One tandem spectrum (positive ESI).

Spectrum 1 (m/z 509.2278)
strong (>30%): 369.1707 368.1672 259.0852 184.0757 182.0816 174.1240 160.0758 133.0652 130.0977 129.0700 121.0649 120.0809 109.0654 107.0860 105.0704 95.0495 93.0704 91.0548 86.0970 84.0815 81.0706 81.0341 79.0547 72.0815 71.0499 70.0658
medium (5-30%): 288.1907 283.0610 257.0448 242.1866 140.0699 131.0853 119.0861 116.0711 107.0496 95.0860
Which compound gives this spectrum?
Low-mass fragments fit 174.1240 C7H16N3O2+, 131.0853 C10H11+, 130.0977 C5H12N3O+, 129.0700 C10H9+, 121.0649 C8H9O+, 120.0809 C8H10N+, 119.0861 C9H11+, 116.0711 C5H10NO2+, 109.0654 C7H9O+, 107.0860 C8H11+, 107.0496 C7H7O+, 105.0704 C8H9+, 95.0860 C7H11+, 95.0495 C6H7O+, 93.0704 C7H9+, 91.0548 C7H7+, 86.0970 C5H12N+, 79.0547 C6H7+. Often a marker: 120.0809 (phenylalanine immonium), 91.0548 (benzyl or tropylium); isomers are possible. Elutes at 516 s.

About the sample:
Organism: Streptomyces sp. 11-1-2
Mass spectrometer: Q Exactive
Preparation in this study: Agar plate cultures extracted with ethyl acetate, dried, redissolved in methanol; Vanquish UHPLC, C18 column, water/acetonitrile with formic acid gradient, Q Exactive Orbitrap, mixed polarity mode.
Time: 14 days
Medium: yeast extract-malt extract-starch agar
Material: agar culture ethyl acetate extract
Genotype: wild type
Strain: 11-1-2
Data set: Metabolomics of plant pathogen Streptomyces sp. 11-1-2
Keywords: Streptomyces, Phytotoxin, Plant pathogen, metabolomics
